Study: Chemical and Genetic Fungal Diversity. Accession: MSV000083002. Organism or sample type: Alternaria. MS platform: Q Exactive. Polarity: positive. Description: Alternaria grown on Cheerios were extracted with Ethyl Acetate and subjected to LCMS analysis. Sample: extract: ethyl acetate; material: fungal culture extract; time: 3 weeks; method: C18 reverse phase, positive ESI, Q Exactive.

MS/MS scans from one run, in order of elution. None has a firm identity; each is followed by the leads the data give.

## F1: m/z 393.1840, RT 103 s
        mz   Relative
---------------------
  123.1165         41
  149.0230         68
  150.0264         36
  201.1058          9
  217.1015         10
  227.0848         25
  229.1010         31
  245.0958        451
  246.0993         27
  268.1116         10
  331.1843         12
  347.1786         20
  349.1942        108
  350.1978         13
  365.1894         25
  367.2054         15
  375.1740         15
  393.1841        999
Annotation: Losses from the precursor: CO2 to 349.1942. Low-mass fragments fit 123.1165 C9H15+. Candidate ion formulas, none certain: C20H29N2O4S+ (score 0.36, explains 88%). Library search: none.

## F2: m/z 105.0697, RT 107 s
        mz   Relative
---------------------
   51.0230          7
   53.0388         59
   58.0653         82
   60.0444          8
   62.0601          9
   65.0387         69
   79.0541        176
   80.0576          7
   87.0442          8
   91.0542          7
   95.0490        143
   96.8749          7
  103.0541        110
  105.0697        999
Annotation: Ion formula C8H9+; adduct and structure open.

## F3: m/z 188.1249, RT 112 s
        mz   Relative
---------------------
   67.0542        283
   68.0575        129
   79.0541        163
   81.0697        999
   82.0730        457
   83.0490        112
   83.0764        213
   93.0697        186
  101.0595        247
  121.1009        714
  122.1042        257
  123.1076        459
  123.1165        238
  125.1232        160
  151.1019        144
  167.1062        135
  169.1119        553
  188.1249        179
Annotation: Formula: undetermined. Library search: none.

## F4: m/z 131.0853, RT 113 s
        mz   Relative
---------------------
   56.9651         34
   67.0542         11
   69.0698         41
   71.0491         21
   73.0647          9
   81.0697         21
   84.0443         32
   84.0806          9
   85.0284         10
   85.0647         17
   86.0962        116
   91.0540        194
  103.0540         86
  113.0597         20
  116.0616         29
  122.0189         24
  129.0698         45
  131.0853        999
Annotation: Losses from the precursor: C2H4 to 103.0540. Low-mass fragments fit 129.0698 C10H9+, 103.0540 C8H7+, 91.0540 C7H7+. Formula: undetermined. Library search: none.

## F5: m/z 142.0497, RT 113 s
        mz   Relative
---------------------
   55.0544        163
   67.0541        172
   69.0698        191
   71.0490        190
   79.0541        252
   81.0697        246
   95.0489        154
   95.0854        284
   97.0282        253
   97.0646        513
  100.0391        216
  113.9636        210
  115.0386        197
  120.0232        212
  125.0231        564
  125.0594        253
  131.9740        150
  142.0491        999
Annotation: Losses from the precursor: NH3 to 125.0231, HCN to 115.0386, C2H2O to 100.0391, CH3NO to 97.0282. Ion formula C6H8NO3+; adduct and structure open. A better scan would help confirm this.

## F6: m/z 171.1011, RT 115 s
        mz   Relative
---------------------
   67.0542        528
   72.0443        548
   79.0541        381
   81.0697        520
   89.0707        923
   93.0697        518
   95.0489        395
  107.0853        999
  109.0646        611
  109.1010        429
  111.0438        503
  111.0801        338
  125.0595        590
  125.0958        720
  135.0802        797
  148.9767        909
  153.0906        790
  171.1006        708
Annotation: Losses from the precursor: H2O to 153.0906, 2 H2O to 135.0802, CH2O2 to 125.0958, CH2O2 + H2O to 107.0853. Fragment formulas: 153.0906 C9H13O2+, 135.0802 C9H11O+, 107.0853 C8H11+. C9H15O3+; most likely C9H14O3 as [M+H]+. No structure assigned. Confidence 0.83.

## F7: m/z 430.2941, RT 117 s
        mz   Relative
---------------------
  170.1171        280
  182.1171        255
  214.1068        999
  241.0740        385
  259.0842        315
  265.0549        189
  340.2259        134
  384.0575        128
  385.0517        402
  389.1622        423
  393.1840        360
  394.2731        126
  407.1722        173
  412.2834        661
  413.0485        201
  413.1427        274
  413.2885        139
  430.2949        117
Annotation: Losses from the precursor: H2O to 412.2834, 2 H2O to 394.2731. Assigned ions: 412.2834 C26H38NO3+, 214.1068 C10H16NO4+, 182.1171 C10H16NO2+, 170.1171 C9H16NO2+. [M+H]+ of C26H39NO4; probably CCC(C)c1c(O)c(C(=O)C2C3C(C)CC(C)CC3C=CC2C2(C)OC2C)c(O)n1C or a near isomer.

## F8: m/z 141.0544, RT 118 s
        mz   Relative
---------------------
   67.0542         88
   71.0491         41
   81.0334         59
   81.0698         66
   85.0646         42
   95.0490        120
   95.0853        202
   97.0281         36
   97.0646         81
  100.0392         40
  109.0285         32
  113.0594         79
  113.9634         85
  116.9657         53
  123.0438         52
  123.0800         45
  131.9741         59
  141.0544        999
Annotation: Losses from the precursor: CO to 113.0594, CO2 to 97.0646, CH2O2 to 95.0490, C2H2O3 to 67.0542. Assigned ions: 123.0438 C7H7O2+, 113.0594 C6H9O2+, 97.0646 C6H9O+, 95.0490 C6H7O+, 81.0334 C5H5O+, 67.0542 C5H7+. Ion formula probably C7H9O3+. May be an in-source fragment. Confidence 0.90.

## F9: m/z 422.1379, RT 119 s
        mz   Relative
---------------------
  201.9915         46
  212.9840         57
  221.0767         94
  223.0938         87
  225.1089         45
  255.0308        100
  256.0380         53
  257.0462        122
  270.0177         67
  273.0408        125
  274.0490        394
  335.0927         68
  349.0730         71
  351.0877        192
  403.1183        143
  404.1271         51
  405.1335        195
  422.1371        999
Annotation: Probably not a sample metabolite as such: iron adduct ion, FeC17H33NO5Cl+. Confidence 0.76.

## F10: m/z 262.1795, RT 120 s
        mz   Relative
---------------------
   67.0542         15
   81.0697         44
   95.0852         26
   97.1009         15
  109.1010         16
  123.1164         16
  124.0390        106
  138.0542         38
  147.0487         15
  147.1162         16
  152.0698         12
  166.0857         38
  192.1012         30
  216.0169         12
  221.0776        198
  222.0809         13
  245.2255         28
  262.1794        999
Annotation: Fragments: 166.0857 C9H12NO2+, 124.0390 C6H6NO2+, 81.0697 C6H9+. Ion formula C16H24NO2+; adduct and structure open. Confidence 0.93.

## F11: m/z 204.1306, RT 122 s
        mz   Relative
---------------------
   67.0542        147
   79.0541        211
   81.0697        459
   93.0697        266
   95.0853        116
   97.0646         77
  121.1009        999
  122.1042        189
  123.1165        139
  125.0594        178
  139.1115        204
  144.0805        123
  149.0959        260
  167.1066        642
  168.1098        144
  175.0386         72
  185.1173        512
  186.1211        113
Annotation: C10H19O4+; most likely C10H18O4 as [M+H]+. No structure assigned. What was isolated is the M+1 isotope of that ion. Confidence 0.85.

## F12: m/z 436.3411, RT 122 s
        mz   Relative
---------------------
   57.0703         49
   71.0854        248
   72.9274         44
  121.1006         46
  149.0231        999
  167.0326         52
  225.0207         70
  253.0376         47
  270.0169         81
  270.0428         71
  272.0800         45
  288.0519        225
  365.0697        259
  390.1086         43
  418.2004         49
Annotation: Ion formula C26H46NO4+; adduct and structure open. Class: Benzene and substituted derivatives. A better scan would help confirm this. Confidence 0.96.
Possible structures for C26H42O4 [M+NH4]+ (probability): 17% Dinonyl phthalate, CCCCCCCCCOC(=O)c1ccccc1C(=O)OCCCCCCCCC | 7% 2-octadecoxycarbonylbenzoic acid, CCCCCCCCCCCCCCCCCCOC(=O)c1ccccc1C(=O)O | 7% Octyl decyl phthalate, CCCCCCCCCCOC(=O)c1ccccc1C(=O)OCCCCCCCC | 5% 1-O-heptyl 2-O-undecyl benzene-1,2-dicarboxylate, CCCCCCCCCCCOC(=O)c1ccccc1C(=O)OCCCCCCC | 4% 2-O-heptan-4-yl 1-O-undecyl benzene-1,2-dicarboxylate, CCCCCCCCCCCOC(=O)c1ccccc1C(=O)OC(CCC)CCC | 60% not listed

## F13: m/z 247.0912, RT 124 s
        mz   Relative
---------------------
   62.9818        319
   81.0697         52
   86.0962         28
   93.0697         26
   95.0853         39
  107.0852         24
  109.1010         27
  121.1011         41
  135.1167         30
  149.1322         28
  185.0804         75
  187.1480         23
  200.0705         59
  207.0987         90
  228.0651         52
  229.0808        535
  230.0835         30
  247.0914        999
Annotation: Losses from the precursor: H2O to 229.0808. Low-mass fragments fit 95.0853 C7H11+, 86.0962 C5H12N+, 81.0697 C6H9+. Formula: undetermined. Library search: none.

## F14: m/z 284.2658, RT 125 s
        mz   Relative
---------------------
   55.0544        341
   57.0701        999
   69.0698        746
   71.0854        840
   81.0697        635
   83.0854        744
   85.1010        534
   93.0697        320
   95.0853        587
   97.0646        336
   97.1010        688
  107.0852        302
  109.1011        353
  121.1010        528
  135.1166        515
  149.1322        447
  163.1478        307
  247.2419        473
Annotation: Ion formula probably C18H35O2+. What was isolated is the M+1 isotope of that ion. Confidence 0.85.

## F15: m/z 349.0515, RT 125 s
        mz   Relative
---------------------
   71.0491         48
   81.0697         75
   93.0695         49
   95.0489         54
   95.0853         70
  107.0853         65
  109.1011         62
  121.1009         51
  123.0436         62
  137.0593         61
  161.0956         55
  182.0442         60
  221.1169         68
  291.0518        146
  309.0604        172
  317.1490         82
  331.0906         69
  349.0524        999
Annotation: C14H14NaO9+; most likely C14H14O9 as [M+Na]+. No structure assigned. Another ion of the same compound would help confirm this. Confidence 0.72.

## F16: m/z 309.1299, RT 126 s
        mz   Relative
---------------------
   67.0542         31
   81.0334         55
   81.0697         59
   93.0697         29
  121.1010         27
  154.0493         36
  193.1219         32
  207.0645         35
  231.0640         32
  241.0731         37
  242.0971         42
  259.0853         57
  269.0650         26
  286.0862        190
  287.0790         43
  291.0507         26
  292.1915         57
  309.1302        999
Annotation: Ion formula C14H22NaO6+; adduct and structure open. A better scan would help confirm this.

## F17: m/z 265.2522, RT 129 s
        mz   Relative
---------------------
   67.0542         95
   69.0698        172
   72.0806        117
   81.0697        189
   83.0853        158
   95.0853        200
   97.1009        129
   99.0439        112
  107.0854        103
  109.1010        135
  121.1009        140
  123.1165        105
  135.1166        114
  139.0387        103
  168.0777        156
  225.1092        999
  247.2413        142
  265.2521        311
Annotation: Losses from the precursor: H2O to 247.2413. Fragments: 247.2413 C18H31+, 109.1010 C8H13+, 95.0853 C7H11+, 83.0853 C6H11+, 81.0697 C6H9+, 69.0698 C5H9+. Ion formula C18H33O+; adduct and structure open. Confidence 0.98.

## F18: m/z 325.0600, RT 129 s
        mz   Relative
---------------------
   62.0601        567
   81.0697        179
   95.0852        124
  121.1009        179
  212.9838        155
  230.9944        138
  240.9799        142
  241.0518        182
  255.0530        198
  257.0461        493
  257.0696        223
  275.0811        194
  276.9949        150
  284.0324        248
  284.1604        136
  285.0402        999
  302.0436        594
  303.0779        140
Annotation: Probably not a sample metabolite as such: iron adduct ion, FeC13H19NO5+. Confidence 0.67.

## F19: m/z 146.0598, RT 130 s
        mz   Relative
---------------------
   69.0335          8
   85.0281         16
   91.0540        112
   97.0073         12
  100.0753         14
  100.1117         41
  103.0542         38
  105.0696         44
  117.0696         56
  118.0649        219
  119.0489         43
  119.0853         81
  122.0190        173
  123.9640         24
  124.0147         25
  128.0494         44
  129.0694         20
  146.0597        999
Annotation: Losses from the precursor: H2O to 128.0494, HCN to 119.0489, CO to 118.0649, HNCO to 103.0542. Fragments: 128.0494 C9H6N+, 118.0649 C8H8N+, 91.0540 C7H7+. Ion formula probably C9H8NO+. Confidence 0.88.

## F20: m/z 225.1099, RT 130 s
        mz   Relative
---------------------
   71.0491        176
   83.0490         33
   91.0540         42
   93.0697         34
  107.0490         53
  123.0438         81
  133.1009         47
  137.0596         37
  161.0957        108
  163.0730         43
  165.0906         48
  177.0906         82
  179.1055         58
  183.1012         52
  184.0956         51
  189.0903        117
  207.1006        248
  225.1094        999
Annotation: Losses from the precursor: H2O to 207.1006, CH2O2 to 179.1055. Ion formula probably C10H18NaO4+. This spectrum alone may not be enough to confirm it.

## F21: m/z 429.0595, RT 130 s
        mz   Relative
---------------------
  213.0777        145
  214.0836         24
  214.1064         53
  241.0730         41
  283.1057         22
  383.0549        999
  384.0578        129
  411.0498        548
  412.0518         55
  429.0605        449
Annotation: Losses from the precursor: H2O to 411.0498, CH2O2 to 383.0549. Formula: undetermined. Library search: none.

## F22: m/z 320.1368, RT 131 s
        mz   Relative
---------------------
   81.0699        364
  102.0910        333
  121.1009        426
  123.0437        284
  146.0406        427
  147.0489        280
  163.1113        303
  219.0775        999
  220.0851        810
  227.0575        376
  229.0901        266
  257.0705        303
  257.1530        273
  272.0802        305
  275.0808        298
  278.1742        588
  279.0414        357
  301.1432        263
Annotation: Low-mass fragments fit 163.1113 C11H15O+, 123.0437 C7H7O2+, 102.0910 C5H12NO+, 81.0699 C6H9+. Formula: undetermined. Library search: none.

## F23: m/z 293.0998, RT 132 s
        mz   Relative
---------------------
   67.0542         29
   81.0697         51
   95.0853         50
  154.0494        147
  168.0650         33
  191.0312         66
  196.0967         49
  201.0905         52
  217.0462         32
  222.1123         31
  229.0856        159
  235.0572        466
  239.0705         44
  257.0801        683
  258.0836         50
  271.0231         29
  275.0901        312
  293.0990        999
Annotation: Losses from the precursor: H2O to 275.0901. Ion formula probably C13H18NaO6+. Another ion of the same compound would help confirm this.

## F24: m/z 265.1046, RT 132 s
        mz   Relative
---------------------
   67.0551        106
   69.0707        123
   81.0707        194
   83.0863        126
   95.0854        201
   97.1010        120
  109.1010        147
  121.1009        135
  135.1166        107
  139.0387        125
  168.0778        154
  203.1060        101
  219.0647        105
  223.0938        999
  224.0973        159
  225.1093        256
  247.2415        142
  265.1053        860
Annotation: Losses from the precursor: C2H2O to 223.0938. Low-mass fragments fit 139.0387 C7H7O3+, 135.1166 C10H15+, 109.1010 C8H13+, 97.1010 C7H13+, 95.0854 C7H11+. Candidate ion formulas, none certain: C12H18NaO5+ (score 0.09, explains 63%). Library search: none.

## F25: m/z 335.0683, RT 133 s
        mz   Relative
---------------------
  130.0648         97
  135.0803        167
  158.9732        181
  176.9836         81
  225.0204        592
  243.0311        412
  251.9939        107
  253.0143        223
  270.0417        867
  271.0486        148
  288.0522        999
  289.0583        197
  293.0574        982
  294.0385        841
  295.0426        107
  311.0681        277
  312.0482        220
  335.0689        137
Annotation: Losses from the precursor: C2H2O to 293.0574. Low-mass fragments fit 135.0803 C9H11O+, 130.0648 C9H8N+. Formula: undetermined. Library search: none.
